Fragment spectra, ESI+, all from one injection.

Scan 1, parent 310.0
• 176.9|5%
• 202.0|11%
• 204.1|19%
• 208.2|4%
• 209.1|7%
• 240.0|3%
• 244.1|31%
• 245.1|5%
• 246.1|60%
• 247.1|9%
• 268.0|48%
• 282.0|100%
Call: Likely inorganic or metal-containing ion. This scan alone may not settle the call. (p = 0.78). Elutes at 308 s. Energy setting: 35.

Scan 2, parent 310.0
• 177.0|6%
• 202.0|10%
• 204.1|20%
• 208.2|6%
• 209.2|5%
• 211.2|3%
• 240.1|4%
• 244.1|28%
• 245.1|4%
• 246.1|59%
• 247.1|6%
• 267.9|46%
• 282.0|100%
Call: Likely inorganic or metal-containing ion. This scan alone may not settle the call. (p = 0.78). Elutes at 310 s. Energy setting: 35.

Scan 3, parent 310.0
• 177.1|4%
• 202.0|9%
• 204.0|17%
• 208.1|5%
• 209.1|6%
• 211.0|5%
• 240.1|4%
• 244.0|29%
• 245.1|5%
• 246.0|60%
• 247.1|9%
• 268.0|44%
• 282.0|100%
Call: Likely inorganic or metal-containing ion. This scan alone may not settle the call. (p = 0.78). Elutes at 313 s. Energy setting: 35.

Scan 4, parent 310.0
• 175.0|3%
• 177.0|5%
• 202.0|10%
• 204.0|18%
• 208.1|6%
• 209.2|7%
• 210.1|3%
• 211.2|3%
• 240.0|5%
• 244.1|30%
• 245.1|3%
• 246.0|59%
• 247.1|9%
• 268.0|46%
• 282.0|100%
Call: Likely inorganic or metal-containing ion. This scan alone may not settle the call. (p = 0.78). Elutes at 321 s. Energy setting: 35.

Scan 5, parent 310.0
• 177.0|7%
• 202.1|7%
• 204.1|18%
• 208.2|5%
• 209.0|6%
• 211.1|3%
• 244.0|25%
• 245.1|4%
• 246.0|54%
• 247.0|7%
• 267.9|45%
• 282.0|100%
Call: Likely inorganic or metal-containing ion. This scan alone may not settle the call. (p = 0.78). Elutes at 331 s. Energy setting: 35.

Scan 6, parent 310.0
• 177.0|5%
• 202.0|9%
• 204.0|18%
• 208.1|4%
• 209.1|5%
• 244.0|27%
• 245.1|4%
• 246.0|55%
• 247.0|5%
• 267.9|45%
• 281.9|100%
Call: Likely inorganic or metal-containing ion. This scan alone may not settle the call. (p = 0.78). Elutes at 329 s. Energy setting: 35.

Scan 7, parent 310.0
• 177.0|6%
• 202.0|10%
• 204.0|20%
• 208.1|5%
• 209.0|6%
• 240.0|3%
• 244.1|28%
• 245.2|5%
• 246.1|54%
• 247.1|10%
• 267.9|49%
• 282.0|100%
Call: Likely inorganic or metal-containing ion. This scan alone may not settle the call. (p = 0.78). Elutes at 314 s. Energy setting: 35.

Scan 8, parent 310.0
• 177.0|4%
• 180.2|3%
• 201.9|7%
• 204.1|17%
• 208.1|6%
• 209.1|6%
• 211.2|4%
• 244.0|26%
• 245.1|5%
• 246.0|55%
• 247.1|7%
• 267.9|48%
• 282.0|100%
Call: Likely inorganic or metal-containing ion. This scan alone may not settle the call. (p = 0.78). Elutes at 326 s. Energy setting: 35.

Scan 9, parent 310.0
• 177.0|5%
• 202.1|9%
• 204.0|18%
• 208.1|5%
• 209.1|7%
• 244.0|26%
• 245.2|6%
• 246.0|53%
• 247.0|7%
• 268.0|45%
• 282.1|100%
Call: Likely inorganic or metal-containing ion. This scan alone may not settle the call. (p = 0.78). Elutes at 332 s. Energy setting: 35.

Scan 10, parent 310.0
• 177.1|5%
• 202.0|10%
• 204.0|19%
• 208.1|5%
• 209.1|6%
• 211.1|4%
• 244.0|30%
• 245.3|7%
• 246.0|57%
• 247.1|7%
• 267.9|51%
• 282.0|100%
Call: Likely inorganic or metal-containing ion. This scan alone may not settle the call. (p = 0.78). Elutes at 324 s. Energy setting: 35.

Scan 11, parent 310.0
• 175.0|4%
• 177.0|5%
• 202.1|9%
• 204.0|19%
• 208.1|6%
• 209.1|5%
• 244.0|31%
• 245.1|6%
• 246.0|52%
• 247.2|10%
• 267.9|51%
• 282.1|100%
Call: Likely inorganic or metal-containing ion. This scan alone may not settle the call. (p = 0.78). Elutes at 323 s. Energy setting: 35.

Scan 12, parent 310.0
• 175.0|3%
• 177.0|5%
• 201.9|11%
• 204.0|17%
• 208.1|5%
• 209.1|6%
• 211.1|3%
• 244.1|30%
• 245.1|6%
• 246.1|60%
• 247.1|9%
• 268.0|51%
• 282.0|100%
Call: Likely inorganic or metal-containing ion. This scan alone may not settle the call. (p = 0.78). Elutes at 319 s. Energy setting: 35.

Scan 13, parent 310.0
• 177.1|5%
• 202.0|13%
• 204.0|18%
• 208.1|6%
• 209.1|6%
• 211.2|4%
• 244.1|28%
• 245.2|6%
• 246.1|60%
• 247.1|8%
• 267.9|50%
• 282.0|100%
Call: Likely inorganic or metal-containing ion. This scan alone may not settle the call. (p = 0.78). Elutes at 327 s. Energy setting: 35.

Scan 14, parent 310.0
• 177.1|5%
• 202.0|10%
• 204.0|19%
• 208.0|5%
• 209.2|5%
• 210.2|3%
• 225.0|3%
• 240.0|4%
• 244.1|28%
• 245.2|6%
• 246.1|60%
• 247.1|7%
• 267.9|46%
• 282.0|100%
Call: Likely inorganic or metal-containing ion. This scan alone may not settle the call. (p = 0.78). Elutes at 311 s. Energy setting: 35.

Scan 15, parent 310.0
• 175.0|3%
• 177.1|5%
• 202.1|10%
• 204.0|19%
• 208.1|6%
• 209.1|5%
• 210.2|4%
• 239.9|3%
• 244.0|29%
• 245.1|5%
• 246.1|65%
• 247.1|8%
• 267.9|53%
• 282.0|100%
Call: Likely inorganic or metal-containing ion. This scan alone may not settle the call. (p = 0.78). Elutes at 317 s. Energy setting: 35.

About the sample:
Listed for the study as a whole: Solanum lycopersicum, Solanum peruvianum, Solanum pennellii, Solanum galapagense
Acquired on: LTQ-FT (Thermo Fisher Scientific)
Sample: organism: Solanum lycopersicum; cultivar: Micro-Tom; tissue: fruit
Study: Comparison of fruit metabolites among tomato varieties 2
